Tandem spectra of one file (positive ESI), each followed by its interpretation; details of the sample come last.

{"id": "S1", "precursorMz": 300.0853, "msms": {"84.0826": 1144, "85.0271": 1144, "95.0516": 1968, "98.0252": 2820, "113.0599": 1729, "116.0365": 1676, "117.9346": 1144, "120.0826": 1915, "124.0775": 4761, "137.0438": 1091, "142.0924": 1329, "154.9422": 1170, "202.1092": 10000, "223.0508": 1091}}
C9H19NO8P+; most likely C9H18NO8P as [M+H]+. No structure assigned. Estimated probability 0.88. tR 0.9 min.
Peak assignments: 202.1092 C9H16NO4+ (loss of H3PO4); 137.0438 C4H9O5+ (loss of C5H10NO3P); 124.0775 C7H10NO+ (loss of C2H9O7P); 113.0599 C6H9O2+ (loss of C3H10NO6P); 98.0252 C4H4NO2+; 85.0271 C4H5O2+
Possible structures for C9H18NO8P [M+H]+ (probability): 0.46 Phosphopantothenic acid, CC(C)(COP(=O)(O)O)C(O)C(=O)NCCC(=O)O; 0.05 CC(C)(CO)C(O)C(=O)NCCC(=O)OP(=O)(O)O; 0.04 CC(C)(CO)C(OP(=O)(O)O)C(=O)NCCC(=O)O; 0.45 none of these

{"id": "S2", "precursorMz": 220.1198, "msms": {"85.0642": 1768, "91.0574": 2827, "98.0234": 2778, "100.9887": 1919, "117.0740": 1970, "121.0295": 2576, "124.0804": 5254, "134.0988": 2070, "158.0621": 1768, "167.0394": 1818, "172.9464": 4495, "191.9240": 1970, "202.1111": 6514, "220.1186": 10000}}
Ion formula probably C9H18NO5+. A better scan would help confirm this. Some main peaks are unassigned, so the spectrum may be mixed. tR 1.4 min.

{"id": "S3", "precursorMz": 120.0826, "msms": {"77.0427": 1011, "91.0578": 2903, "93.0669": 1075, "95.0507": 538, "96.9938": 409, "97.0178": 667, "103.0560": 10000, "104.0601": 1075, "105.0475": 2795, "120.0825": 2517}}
Losses from the precursor: NH3 to 103.0560. tR 1.1 min.

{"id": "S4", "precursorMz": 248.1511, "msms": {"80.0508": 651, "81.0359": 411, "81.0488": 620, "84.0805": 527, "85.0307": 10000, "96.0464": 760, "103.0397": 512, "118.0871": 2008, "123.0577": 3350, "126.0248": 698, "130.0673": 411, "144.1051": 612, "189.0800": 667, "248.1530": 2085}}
The ion is C11H22NO5+. A better scan would help confirm this. Some main peaks are unassigned, so the spectrum may be mixed. tR 0.4 min.

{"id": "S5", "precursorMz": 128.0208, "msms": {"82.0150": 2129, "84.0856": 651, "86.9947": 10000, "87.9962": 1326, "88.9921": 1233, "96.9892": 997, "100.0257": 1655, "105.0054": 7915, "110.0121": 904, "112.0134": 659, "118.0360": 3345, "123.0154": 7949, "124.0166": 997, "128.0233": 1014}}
Losses from the precursor: CO to 100.0257, CH2O2 to 82.0150. tR 0.2 min.

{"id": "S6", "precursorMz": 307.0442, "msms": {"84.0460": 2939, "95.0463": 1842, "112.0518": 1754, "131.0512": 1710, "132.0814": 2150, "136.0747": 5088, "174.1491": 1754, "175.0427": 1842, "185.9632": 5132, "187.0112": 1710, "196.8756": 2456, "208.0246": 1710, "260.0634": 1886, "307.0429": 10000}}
Small ions: 84.0460 C4H6NO+. tR 0.4 min.

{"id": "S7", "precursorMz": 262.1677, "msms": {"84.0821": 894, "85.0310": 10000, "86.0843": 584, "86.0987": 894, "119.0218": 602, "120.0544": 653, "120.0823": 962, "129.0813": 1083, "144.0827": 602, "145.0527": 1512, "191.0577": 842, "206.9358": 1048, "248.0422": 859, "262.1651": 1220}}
Ion formula probably C12H24NO5+. A better scan would help confirm this. Some main peaks are unassigned, so the spectrum may be mixed. tR 0.7 min.

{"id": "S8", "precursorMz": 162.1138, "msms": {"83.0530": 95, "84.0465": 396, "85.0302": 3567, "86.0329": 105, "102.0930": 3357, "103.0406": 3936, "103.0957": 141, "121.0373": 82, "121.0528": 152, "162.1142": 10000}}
Ion formula probably C7H16NO3+. A better scan would help confirm this. Estimated probability 0.89. tR 0.4 min.
Peak assignments: 162.1142 C7H16NO3+ precursor; 103.0406 C4H7O3+ (loss of C3H9N); 102.0930 C5H12NO+ (loss of C2H4O2)

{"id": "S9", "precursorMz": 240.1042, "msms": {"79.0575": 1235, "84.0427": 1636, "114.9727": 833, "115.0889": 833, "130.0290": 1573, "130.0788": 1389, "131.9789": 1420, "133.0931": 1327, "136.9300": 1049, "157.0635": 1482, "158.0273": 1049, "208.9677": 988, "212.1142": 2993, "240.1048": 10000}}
Ion formula probably C15H14NO2+. A better scan would help confirm this. tR 1.4 min.

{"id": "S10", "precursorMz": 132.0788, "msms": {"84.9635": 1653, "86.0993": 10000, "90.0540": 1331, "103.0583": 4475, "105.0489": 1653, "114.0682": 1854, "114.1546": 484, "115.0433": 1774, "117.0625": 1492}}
Losses from the precursor: H2O to 114.0682. tR 0.8 min.

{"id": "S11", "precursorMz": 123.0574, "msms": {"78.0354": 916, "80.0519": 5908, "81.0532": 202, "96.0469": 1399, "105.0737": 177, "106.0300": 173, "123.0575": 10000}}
Losses from the precursor: HCN to 96.0469, HNCO to 80.0519, CH3NO to 78.0354. tR 1.7 min.

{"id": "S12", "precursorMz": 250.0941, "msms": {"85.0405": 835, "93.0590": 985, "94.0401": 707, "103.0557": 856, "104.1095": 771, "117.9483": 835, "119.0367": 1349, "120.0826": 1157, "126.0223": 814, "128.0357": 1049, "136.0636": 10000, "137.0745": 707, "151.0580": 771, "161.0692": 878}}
C10H12N5O3+; most likely C10H11N5O3 as [M+H]+. No structure assigned. Estimated probability 0.88. tR 0.7 min.
Peak assignments: 128.0357 C5H6NO3+ (loss of C5H6N4); 94.0401 C4H4N3+ (loss of C6H8N2O3); 85.0405 C3H5N2O+ (loss of C7H7N3O2)

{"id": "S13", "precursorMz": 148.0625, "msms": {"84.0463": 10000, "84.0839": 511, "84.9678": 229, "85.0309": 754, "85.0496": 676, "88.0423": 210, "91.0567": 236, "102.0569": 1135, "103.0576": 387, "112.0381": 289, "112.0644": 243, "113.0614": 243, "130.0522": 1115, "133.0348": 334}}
Losses from the precursor: H2O to 130.0522, CH2O2 to 102.0569, CH2O2 + H2O to 84.0463. tR 0.5 min.

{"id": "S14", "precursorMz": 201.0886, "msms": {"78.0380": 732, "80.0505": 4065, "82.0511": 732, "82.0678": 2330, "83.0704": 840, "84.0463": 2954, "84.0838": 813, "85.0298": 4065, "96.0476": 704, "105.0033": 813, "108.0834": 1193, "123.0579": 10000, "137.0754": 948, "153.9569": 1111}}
Ion formula probably C8H13N2O4+. A better scan would help confirm this. Some main peaks are unassigned, so the spectrum may be mixed. tR 0.5 min.

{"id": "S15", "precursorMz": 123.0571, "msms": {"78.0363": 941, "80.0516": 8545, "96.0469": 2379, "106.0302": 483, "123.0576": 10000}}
Losses from the precursor: HCN to 96.0469, HNCO to 80.0516, CH3NO to 78.0363. tR 0.9 min.

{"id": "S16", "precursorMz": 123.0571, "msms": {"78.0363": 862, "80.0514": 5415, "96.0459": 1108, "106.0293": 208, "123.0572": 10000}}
Ion formula probably C4H12O2P+. Possibly formed in the source. tR 0.4 min.

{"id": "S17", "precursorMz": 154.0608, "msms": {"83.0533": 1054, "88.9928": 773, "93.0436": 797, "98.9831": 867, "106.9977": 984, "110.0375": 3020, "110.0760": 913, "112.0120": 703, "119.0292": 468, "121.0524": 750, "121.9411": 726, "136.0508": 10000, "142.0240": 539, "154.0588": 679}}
C6H8N3O2+; most likely C6H7N3O2 as [M+H]+. No structure assigned. Estimated probability 0.81. tR 0.3 min.
Peak assignments: 136.0508 C6H6N3O+ (loss of H2O); 93.0436 C5H5N2+ (loss of CH3NO2)
Possible structures for C6H7N3O2 [M+H]+ (probability): 0.08 3-amino-5-methylpyridazine-4-carboxylic acid, Cc1cnnc(N)c1C(=O)O; 0.05 1,3,4,8-tetrahydropyrimido[4,5-c]oxazin-7-one, O=c1ncc2c([nH]1)NOCC2; 0.87 none of these

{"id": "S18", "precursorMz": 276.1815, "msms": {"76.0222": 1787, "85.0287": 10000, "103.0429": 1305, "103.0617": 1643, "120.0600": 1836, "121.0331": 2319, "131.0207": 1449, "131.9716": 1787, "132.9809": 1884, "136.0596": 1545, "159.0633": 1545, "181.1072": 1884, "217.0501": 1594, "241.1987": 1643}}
C13H26NO5+; most likely C13H25NO5 as [M+H]+. No structure assigned. A better scan would help confirm this. Estimated probability 0.73. tR 1.2 min.
Peak assignments: 181.1072 C7H17O5+ (loss of C6H9N); 136.0596 C4H10NO4+ (loss of C9H16O); 85.0287 C4H5O2+ (loss of C9H21NO3)

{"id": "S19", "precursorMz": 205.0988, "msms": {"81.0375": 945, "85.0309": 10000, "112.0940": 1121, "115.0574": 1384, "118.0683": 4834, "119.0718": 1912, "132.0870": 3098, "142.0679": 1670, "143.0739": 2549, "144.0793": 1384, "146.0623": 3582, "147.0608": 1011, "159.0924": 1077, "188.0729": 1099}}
C11H13N2O2+; most likely C11H12N2O2 as [M+H]+. No structure assigned. Some main peaks are unassigned, so the spectrum may be mixed. tR 0.8 min.

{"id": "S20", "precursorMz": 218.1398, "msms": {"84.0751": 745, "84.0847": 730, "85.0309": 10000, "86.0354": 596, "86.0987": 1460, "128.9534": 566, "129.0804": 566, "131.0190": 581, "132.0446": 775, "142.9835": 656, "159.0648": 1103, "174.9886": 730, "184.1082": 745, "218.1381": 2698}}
The ion is C10H20NO4+. Some main peaks are unassigned, so the spectrum may be mixed. tR 0.5 min.

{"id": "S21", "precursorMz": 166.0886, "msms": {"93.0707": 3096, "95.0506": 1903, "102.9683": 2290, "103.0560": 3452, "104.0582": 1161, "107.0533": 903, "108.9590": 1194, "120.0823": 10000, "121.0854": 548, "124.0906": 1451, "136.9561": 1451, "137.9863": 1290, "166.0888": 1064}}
Losses from the precursor: CH2O2 to 120.0823. Small ions: 95.0506 C6H7O+, 93.0707 C7H9+. tR 1.5 min.

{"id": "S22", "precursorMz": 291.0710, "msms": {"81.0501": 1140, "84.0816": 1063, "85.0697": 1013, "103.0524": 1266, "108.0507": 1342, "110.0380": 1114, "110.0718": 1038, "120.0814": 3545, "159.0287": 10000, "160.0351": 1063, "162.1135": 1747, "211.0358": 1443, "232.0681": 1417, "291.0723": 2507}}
[M+Na]+ of C10H12N4O5; best candidate, uncertain: Inosine, O=c1nc[nH]c2c1ncn2C1OC(CO)C(O)C1O. Class: Purine nucleosides. A better scan would help confirm this. Estimated probability 0.69. tR 0.4 min.
Peak assignments: 291.0723 C10H12N4NaO5+ precursor; 232.0681 C9H11N3NaO3+ (loss of CHNO2); 211.0358 C8H7N2O5+ (loss of C2H5N2Na); 160.0351 C4H6N3O4+ (loss of C6H6NNaO); 120.0814 C8H10N+ (loss of C2H2N3NaO5); 110.0718 C5H8N3+ (loss of C5H4NNaO5); 84.0816 C5H10N+
Possible structures for C10H12N4O5 [M+Na]+ (probability): 0.69 Inosine, O=c1nc[nH]c2c1ncn2C1OC(CO)C(O)C1O; 0.04 Allopurinol riboside, OCC1OC(n2ncc3c(O)ncnc32)C(O)C1O; 0.27 none of these

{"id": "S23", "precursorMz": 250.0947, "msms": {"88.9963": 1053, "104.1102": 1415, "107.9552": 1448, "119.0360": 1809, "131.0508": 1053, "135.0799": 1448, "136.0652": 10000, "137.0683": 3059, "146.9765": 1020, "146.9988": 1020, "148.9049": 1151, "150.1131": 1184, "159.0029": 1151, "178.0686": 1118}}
The ion is C10H12N5O3+. A better scan would help confirm this. Some main peaks are unassigned, so the spectrum may be mixed. tR 1.3 min.

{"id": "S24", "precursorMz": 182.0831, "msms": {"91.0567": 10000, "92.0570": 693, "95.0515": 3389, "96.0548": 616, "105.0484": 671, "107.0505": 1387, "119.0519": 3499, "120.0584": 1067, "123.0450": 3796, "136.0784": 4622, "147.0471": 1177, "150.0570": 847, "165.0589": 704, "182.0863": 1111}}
Ion formula probably C9H12NO3+. A better scan would help confirm this. Some main peaks are unassigned, so the spectrum may be mixed. tR 0.5 min.

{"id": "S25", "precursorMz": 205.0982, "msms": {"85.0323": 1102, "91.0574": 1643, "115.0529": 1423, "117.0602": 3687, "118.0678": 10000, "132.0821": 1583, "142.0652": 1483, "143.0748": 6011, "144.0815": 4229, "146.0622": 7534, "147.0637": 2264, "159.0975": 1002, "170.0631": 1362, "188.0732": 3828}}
The ion is C11H13N2O2+. A better scan would help confirm this. Some main peaks are unassigned, so the spectrum may be mixed. tR 1.4 min.

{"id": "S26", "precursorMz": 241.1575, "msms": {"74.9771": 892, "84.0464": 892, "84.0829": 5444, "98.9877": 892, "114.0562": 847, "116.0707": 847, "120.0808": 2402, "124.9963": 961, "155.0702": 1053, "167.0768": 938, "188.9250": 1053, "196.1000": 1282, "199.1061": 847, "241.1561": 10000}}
Ion formula probably C12H21N2O3+. A better scan would help confirm this. tR 0.6 min.

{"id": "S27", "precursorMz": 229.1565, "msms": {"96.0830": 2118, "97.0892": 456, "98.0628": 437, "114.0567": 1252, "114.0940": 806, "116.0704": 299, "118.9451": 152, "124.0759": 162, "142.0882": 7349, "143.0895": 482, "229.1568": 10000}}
Ion formula probably C11H21N2O3+. A better scan would help confirm this. Some main peaks are unassigned, so the spectrum may be mixed. tR 0.8 min.

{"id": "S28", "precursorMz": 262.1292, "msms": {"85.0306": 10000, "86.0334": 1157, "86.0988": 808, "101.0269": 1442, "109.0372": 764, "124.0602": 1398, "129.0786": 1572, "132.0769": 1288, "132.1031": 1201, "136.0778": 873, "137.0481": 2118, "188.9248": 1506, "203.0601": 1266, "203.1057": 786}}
The ion is C11H20NO6+. A better scan would help confirm this. Some main peaks are unassigned, so the spectrum may be mixed. tR 0.5 min.

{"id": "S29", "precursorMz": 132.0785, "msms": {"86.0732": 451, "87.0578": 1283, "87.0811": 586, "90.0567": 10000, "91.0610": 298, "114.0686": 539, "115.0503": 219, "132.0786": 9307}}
Losses from the precursor: CH3NO to 87.0578. Small ions: 90.0567 C3H8NO2+. tR 0.3 min.

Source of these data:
Species: Mus musculus
MS platform: maXis
Material: heart tissue
Health: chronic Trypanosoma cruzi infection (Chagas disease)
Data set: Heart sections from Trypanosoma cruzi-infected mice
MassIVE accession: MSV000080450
